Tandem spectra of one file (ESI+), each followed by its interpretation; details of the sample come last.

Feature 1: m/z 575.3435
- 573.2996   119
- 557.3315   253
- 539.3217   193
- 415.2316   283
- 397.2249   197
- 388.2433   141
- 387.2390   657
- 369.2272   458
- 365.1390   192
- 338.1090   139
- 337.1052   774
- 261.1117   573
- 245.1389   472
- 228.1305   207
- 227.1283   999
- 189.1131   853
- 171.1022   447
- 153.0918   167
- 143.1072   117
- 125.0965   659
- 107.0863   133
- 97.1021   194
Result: Ion formula probably C29H51O11+. RT 5.8 min.
Peaks: 557.3315 = C29H49O10+; 539.3217 = C29H47O9+; 415.2316 = C21H35O8+; 397.2249 = C21H33O7+; 387.2390 = C20H35O7+; 369.2272 = C20H33O6+; 261.1117 = C15H17O4+; 245.1389 = C12H21O5+; 227.1283 = C12H19O4+; 189.1131 = C9H17O4+; 171.1022 = C9H15O3+; 153.0918 = C9H13O2+; 143.1072 = C8H15O2+; 125.0965 = C8H13O+; 107.0863 = C8H11+; 97.1021 = C7H13+

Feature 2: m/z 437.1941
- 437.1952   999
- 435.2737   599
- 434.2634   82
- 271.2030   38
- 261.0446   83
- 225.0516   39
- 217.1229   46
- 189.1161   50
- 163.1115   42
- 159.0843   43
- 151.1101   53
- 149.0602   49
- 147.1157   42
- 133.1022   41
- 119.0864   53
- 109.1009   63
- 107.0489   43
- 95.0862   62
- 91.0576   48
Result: Ion formula probably C24H30NaO6+. A better scan would help confirm this. RT 5.8 min.

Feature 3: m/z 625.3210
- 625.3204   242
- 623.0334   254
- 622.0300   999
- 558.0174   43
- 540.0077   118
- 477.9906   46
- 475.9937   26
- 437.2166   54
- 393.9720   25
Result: Ion formula probably C30H50NaO12+. A better scan would help confirm this. Much of the strong signal is not assigned to this ion. RT 5.8 min.

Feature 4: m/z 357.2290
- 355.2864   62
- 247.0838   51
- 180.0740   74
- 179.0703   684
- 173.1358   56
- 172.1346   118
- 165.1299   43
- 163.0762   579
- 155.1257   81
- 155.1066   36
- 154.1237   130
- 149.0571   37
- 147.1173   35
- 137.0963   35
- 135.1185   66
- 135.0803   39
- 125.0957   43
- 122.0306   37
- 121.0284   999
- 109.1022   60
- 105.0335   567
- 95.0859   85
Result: Fragments with one fitting formula: 172.1346 C9H18NO2+, 154.1237 C9H16NO+, 109.1022 C8H13+, 95.0859 C7H11+. Candidate ion formulas, none certain: C20H29N4O2+ 0.20. RT 5.9 min.

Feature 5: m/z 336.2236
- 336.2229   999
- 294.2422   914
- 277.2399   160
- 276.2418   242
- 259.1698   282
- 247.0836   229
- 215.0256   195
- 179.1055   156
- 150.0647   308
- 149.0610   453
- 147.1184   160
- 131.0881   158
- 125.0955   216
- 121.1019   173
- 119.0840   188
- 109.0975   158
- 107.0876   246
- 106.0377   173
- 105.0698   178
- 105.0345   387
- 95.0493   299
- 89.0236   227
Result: Fragments with one fitting formula: 121.1019 C9H13+, 105.0698 C8H9+, 89.0236 C3H5O3+. RT 5.9 min.

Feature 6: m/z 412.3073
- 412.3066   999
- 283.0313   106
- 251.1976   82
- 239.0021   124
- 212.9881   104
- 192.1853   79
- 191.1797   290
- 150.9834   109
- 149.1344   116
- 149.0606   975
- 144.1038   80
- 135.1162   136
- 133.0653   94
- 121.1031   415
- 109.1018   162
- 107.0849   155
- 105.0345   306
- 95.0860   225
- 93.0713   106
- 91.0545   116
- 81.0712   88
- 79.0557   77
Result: Ion formula probably C23H42NO5+. RT 6.0 min.
Peaks: 412.3066 = precursor; 191.1797 = C14H23+; 149.0606 = C9H9O2+; 135.1162 = C10H15+; 133.0653 = C9H9O+; 109.1018 = C8H13+; 107.0849 = C8H11+; 105.0345 = C7H5O+; 95.0860 = C7H11+; 91.0545 = C7H7+

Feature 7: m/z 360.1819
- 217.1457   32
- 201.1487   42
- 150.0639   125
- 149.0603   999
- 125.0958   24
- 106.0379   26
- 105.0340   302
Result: Ion formula probably C20H26NO5+. RT 6.0 min.
Peaks: 201.1487 = C11H21O3+; 149.0603 = C9H9O2+; 105.0340 = C7H5O+

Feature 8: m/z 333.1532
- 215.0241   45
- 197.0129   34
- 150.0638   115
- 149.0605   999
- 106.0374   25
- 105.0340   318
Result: [M+NH4]+ of C18H18O5, probably Diethylene glycol dibenzoate, O=C(OCCOCCOC(=O)c1ccccc1)c1ccccc1. Class: Benzene and substituted derivatives. What was isolated is the M+1 isotope of that ion. RT 6.1 min.

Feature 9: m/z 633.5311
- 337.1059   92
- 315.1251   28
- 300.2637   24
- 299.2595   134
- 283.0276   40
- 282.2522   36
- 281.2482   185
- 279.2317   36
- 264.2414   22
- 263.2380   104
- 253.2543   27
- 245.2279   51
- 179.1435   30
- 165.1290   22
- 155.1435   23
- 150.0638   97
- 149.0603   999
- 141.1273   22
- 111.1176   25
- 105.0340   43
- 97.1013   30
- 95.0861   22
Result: Ion formula probably C36H73O8+. RT 6.1 min.
Possible structures for C18H36O4 [2M+H]+ (probability): 9,10-Dihydroxystearic acid, CCCCCCCCC(O)C(O)CCCCCCCC(=O)O: 0.30; none of these: 0.70
Peaks: 299.2595 = C18H35O3+; 281.2482 = C18H33O2+; 263.2380 = C18H31O+; 245.2279 = C18H29+; 149.0603 = C9H9O2+; 105.0340 = C7H5O+

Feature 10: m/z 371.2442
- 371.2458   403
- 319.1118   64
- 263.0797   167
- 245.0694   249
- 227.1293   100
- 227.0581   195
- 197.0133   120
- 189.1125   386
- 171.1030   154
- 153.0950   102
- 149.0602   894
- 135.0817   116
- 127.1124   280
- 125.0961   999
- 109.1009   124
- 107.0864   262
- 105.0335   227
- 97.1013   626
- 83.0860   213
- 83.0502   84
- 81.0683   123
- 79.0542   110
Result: Ion formula probably C20H35O6+. This ion alone may not settle the call. RT 6.2 min.
Peaks: 371.2458 = precursor; 227.1293 = C12H19O4+; 189.1125 = C9H17O4+; 171.1030 = C9H15O3+; 149.0602 = C9H9O2+; 135.0817 = C9H11O+; 127.1124 = C8H15O+; 125.0961 = C8H13O+; 109.1009 = C8H13+; 107.0864 = C8H11+; 105.0335 = C7H5O+; 97.1013 = C7H13+; 83.0860 = C6H11+; 83.0502 = C5H7O+; 79.0542 = C6H7+

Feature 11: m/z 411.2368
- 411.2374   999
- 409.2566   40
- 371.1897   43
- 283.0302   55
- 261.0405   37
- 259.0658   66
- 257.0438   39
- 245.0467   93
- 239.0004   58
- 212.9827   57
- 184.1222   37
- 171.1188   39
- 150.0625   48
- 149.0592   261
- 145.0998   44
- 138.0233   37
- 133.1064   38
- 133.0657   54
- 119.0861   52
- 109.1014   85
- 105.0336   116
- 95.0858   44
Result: Ion formula probably C20H36NaO7+. RT 6.2 min.
Peaks: 411.2374 = precursor; 149.0592 = C9H9O2+; 133.0657 = C9H9O+; 119.0861 = C9H11+; 109.1014 = C8H13+; 105.0336 = C7H5O+; 95.0858 = C7H11+

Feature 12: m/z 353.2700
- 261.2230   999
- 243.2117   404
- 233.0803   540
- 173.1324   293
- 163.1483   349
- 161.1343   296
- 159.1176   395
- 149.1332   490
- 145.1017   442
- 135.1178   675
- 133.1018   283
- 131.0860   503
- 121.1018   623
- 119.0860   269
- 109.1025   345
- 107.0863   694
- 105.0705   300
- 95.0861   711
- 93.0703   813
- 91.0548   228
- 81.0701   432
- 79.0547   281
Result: A weak lead: MG 18:3, C21H36O4, [M+H]+. RT 6.2 min.
Peaks: 261.2230 = C18H29O+; 243.2117 = C18H27+; 173.1324 = C13H17+; 163.1483 = C12H19+; 159.1176 = C12H15+; 149.1332 = C11H17+; 145.1017 = C11H13+; 135.1178 = C10H15+; 133.1018 = C10H13+; 131.0860 = C10H11+; 121.1018 = C9H13+; 119.0860 = C9H11+; 109.1025 = C8H13+; 107.0863 = C8H11+; 105.0705 = C8H9+; 95.0861 = C7H11+; 93.0703 = C7H9+; 91.0548 = C7H7+; 81.0701 = C6H9+; 79.0547 = C6H7+

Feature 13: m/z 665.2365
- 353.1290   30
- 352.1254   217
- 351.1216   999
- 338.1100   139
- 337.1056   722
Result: Candidate ion formulas, none certain: C32H42O13P+ 0.12; C37H38NaO10+ 0.08. RT 6.4 min.

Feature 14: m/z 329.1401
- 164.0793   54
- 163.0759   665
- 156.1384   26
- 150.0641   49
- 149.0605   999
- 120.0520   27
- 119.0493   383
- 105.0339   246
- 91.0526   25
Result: Tentatively 2-(2-benzoyloxyethoxy)ethyl 4-methylbenzoate, Cc1ccc(C(=O)OCCOCCOC(=O)c2ccccc2)cc1 (C19H20O5, [M+H]+). RT 6.4 min.
Possible structures for C19H20O5 [M+H]+ (probability): 2-(2-benzoyloxyethoxy)ethyl 4-methylbenzoate, Cc1ccc(C(=O)OCCOCCOC(=O)c2ccccc2)cc1: 0.62; none of these: 0.38
Peaks: 163.0759 = C10H11O2+; 149.0605 = C9H9O2+; 119.0493 = C8H7O+; 105.0339 = C7H5O+

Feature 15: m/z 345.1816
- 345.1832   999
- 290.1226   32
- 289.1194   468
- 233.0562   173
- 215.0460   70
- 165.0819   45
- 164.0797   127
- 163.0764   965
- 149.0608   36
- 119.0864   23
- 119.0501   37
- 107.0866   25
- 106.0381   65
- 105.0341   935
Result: Likely formula C15H31O5P ([M+Na]+, ion C15H31NaO5P+). A better scan would help confirm this. RT 6.5 min.
Possible structures for C15H31O5P [M+Na]+ (probability): butyl 3-dibutoxyphosphorylpropanoate, CCCCOC(=O)CCP(=O)(OCCCC)OCCCC: 0.33; butyl 2-dibutoxyphosphorylpropanoate, CCCCOC(=O)C(C)P(=O)(OCCCC)OCCCC: 0.05; none of these: 0.62
Peaks: 345.1832 = precursor; 289.1194 = C11H23NaO5P+; 233.0562 = C7H15NaO5P+; 215.0460 = C7H13NaO4P+; 163.0764 = C10H11O2+; 105.0341 = C7H5O+

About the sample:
Organism: Homo sapiens
Mass spectrometer: maXis
Study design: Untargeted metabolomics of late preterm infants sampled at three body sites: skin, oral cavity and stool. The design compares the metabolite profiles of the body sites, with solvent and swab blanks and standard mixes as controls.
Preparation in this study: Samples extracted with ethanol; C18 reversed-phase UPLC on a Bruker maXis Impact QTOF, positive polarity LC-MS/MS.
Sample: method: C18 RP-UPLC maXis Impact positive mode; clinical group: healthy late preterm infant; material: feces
